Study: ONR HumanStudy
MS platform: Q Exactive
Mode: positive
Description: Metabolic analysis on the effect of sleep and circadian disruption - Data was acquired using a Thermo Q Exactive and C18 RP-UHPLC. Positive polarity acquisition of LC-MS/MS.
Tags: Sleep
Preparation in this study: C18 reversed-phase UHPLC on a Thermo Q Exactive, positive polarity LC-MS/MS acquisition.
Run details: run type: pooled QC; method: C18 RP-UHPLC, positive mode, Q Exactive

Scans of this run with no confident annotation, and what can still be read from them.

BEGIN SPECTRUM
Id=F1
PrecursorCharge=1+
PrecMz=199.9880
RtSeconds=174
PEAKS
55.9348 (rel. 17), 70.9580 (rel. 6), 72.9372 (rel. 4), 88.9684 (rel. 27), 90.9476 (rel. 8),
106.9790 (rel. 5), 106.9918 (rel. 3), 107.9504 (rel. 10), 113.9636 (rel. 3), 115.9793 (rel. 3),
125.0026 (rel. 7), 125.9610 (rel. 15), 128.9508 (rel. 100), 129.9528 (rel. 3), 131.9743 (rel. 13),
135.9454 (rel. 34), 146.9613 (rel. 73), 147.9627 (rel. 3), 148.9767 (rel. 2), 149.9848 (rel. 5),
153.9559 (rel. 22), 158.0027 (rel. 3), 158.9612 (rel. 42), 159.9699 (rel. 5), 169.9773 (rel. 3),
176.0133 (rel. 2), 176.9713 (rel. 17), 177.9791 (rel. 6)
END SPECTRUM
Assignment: Likely inorganic or metal-containing ion. Confidence 0.80.

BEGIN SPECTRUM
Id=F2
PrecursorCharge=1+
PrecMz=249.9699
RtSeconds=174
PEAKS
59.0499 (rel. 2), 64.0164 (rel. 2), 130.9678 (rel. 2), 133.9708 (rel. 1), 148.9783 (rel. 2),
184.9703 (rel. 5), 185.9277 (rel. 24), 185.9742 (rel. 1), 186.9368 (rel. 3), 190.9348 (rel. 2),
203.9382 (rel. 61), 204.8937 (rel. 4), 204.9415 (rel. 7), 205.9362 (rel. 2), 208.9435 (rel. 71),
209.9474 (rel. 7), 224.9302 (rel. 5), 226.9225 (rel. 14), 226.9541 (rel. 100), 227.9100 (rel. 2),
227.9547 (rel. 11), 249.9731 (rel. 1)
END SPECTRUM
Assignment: Likely inorganic or metal-containing ion. Confidence 0.80.

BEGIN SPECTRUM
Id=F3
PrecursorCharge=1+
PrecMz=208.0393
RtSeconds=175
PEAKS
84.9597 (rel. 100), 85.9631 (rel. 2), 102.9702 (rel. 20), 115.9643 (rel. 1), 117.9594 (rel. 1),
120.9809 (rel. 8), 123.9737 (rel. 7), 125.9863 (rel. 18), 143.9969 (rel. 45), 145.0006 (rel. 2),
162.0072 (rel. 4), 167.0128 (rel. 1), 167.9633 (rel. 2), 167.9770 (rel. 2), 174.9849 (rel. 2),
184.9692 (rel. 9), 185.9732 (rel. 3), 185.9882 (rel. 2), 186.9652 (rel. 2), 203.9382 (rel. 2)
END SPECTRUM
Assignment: Likely calcium adduct ion: CaC7H10N3O2+. Confidence 0.80.

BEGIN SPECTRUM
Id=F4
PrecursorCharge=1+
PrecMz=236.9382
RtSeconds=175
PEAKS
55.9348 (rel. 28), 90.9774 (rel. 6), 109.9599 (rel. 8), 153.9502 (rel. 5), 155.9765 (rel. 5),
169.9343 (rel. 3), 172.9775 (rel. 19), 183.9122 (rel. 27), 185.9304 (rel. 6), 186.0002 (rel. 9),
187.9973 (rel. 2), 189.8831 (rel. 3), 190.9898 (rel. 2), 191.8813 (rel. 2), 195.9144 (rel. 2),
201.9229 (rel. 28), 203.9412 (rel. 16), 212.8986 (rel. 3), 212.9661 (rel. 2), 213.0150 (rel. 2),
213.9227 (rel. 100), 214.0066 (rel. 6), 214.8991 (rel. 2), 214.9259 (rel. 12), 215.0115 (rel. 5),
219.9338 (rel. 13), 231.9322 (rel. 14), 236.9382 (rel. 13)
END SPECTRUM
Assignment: Likely inorganic or metal-containing ion. Confidence 0.80.

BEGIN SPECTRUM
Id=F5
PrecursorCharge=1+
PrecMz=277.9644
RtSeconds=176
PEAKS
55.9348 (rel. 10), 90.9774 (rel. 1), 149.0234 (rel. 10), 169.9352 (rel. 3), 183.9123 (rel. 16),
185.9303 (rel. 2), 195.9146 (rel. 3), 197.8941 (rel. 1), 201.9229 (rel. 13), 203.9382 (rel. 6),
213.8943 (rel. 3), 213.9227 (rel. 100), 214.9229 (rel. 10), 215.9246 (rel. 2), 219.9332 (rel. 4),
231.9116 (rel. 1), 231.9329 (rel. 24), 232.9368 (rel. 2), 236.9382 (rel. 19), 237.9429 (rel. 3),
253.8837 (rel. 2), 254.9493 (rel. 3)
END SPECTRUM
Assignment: Likely inorganic or metal-containing ion. Confidence 0.80.

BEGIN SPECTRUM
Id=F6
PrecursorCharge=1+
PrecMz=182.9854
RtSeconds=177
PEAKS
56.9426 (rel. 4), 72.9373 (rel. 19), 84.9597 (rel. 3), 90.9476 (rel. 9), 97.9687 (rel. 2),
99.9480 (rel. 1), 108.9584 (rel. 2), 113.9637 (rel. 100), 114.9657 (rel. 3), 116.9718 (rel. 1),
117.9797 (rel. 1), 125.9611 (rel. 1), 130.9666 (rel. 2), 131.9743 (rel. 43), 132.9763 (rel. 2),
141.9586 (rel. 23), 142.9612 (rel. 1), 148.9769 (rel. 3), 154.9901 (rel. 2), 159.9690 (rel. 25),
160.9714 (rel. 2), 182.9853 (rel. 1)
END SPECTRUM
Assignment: Likely inorganic or metal-containing ion. Confidence 0.80.

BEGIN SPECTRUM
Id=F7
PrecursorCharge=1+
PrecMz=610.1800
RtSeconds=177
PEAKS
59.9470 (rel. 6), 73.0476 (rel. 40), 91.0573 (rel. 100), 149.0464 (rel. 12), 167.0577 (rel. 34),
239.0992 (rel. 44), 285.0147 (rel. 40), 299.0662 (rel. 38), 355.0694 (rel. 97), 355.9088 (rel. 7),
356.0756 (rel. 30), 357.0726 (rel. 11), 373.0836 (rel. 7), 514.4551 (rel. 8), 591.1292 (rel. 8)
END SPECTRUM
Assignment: Likely siloxane background ion. Confidence 0.95.

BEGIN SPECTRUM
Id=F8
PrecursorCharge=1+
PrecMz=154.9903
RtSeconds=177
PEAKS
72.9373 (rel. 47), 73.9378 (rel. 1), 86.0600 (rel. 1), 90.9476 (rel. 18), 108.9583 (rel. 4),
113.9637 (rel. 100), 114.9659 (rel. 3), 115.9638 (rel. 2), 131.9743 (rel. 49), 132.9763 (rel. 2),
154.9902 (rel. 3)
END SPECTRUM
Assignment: Likely inorganic or metal-containing ion. Confidence 0.80.

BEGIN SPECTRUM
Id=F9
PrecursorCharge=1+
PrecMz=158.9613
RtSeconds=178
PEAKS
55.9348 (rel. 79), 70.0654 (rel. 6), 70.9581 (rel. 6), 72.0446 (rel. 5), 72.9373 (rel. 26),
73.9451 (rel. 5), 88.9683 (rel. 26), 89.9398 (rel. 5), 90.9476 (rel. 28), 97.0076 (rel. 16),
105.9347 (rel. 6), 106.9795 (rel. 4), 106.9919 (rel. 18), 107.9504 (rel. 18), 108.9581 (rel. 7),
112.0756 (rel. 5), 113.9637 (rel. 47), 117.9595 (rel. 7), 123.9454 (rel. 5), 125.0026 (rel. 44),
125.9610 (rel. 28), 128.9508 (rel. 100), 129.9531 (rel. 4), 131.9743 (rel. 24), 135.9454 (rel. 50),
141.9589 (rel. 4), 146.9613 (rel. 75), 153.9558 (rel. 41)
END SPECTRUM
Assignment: Likely inorganic or metal-containing ion. Confidence 0.80.

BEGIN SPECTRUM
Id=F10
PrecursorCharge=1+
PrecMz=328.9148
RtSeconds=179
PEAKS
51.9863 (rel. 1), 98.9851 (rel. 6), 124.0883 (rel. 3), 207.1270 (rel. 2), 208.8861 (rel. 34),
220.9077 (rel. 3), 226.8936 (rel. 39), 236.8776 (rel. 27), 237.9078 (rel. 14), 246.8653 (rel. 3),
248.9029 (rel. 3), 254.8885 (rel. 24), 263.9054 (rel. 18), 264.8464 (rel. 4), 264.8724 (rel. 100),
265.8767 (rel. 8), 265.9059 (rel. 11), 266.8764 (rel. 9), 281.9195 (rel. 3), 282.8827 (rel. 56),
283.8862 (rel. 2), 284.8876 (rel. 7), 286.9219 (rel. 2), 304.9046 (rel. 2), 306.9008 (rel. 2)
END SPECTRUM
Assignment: Likely inorganic or metal-containing ion. Confidence 0.80.

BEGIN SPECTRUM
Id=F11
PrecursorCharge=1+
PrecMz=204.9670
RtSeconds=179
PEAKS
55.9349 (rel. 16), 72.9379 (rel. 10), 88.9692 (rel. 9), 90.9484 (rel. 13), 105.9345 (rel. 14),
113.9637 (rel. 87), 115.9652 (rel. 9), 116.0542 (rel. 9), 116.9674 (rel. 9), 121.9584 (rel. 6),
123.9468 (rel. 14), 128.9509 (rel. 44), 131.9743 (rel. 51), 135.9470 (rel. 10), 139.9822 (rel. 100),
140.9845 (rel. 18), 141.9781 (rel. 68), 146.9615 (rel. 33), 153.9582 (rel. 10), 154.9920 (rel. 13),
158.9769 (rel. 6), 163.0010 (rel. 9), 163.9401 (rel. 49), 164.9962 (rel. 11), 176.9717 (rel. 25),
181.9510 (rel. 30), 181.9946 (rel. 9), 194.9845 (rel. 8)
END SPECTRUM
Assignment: Likely inorganic or metal-containing ion. Confidence 0.80.

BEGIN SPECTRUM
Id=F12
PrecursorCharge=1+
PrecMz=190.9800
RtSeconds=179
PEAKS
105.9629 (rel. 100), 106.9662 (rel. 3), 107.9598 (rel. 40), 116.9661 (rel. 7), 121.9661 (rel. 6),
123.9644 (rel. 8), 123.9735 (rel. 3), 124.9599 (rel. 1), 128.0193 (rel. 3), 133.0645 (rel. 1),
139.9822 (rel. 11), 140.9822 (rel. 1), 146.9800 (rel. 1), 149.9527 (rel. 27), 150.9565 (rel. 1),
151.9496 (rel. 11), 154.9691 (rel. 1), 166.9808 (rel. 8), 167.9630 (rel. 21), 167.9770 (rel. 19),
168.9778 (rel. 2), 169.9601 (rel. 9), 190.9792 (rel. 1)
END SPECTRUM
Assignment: Likely inorganic or metal-containing ion. Confidence 0.80.

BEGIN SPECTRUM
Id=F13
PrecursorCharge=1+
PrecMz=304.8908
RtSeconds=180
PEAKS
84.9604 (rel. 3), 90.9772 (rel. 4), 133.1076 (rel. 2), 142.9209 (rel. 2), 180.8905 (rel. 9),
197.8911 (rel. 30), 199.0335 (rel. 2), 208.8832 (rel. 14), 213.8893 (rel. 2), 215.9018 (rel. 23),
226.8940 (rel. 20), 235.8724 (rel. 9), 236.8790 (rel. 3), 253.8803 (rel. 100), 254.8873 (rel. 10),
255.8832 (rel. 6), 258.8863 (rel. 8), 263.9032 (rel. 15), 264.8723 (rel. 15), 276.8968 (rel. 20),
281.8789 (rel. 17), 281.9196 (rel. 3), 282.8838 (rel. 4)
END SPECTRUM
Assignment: Likely inorganic or metal-containing ion. Confidence 0.80.

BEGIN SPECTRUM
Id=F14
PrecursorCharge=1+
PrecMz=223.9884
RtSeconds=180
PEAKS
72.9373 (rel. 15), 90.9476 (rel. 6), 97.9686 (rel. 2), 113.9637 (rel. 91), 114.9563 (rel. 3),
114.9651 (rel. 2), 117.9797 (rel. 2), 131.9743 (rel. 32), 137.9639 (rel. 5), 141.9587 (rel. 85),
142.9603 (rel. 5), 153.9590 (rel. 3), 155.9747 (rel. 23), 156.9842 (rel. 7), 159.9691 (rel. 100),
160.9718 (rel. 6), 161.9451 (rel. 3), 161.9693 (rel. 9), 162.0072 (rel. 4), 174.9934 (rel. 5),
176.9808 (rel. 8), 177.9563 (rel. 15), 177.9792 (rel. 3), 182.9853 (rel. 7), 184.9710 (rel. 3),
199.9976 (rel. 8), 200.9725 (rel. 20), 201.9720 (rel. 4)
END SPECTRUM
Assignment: Likely inorganic or metal-containing ion. Confidence 0.80.

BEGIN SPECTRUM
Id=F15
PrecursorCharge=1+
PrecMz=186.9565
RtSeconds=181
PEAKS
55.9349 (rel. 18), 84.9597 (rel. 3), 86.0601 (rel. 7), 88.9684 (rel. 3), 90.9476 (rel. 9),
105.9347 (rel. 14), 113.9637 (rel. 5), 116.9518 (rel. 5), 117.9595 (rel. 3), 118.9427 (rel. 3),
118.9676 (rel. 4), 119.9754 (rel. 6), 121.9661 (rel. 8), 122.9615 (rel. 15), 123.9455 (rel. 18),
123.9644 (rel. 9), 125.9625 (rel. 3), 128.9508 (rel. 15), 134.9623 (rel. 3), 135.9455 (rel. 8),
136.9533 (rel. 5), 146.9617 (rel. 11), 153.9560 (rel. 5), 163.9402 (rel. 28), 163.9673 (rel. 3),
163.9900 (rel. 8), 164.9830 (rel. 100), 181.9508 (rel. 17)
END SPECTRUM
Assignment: Likely inorganic or metal-containing ion. Confidence 0.80.

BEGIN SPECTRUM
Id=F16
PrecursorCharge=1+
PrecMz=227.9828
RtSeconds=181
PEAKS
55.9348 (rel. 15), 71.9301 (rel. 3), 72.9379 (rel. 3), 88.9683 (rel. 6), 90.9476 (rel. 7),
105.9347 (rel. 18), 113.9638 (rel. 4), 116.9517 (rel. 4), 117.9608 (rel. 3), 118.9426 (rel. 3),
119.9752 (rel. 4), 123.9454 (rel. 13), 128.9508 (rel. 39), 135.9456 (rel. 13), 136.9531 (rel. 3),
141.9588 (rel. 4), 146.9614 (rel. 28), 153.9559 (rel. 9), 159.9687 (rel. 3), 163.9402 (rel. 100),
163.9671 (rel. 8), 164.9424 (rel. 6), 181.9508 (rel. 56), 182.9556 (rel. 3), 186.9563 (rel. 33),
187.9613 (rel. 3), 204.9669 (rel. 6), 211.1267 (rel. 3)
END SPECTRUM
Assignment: Likely inorganic or metal-containing ion. Confidence 0.80.

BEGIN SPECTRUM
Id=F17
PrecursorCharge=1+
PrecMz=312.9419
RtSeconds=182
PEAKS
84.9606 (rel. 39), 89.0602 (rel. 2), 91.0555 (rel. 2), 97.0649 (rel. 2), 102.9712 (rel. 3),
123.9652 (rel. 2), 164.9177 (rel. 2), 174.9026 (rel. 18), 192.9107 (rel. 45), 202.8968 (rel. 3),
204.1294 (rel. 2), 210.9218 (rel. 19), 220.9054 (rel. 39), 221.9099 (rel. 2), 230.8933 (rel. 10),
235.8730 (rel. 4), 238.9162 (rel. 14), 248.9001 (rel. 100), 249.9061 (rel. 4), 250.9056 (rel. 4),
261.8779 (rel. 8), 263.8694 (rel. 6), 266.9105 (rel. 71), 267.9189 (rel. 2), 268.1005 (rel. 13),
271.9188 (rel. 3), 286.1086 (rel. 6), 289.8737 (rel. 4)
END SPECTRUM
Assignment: Likely inorganic or metal-containing ion. Confidence 0.80.

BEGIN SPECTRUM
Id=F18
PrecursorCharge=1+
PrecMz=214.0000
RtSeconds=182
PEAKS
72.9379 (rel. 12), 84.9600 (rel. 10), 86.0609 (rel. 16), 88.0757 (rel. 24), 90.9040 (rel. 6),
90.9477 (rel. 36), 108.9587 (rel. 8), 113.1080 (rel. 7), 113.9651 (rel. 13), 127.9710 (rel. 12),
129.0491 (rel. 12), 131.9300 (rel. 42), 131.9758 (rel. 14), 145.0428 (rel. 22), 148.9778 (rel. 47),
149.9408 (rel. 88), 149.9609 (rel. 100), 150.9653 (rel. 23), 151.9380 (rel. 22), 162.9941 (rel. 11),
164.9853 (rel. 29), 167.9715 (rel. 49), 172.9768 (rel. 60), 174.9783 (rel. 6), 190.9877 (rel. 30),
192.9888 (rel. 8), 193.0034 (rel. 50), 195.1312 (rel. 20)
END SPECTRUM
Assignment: Likely inorganic or metal-containing ion. Confidence 0.80.

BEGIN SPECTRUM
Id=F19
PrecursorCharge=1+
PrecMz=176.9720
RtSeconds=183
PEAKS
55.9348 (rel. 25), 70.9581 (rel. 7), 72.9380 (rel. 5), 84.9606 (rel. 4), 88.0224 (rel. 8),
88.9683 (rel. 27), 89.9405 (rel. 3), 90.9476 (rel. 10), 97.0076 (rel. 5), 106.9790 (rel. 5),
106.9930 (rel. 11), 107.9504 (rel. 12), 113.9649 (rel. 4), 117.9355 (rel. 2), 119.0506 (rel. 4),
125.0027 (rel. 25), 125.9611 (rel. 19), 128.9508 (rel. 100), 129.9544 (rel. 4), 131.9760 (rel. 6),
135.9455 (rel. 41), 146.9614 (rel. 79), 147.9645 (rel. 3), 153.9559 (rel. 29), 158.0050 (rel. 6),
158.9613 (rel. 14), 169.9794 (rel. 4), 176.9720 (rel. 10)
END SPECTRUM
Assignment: Likely inorganic or metal-containing ion. Confidence 0.80.
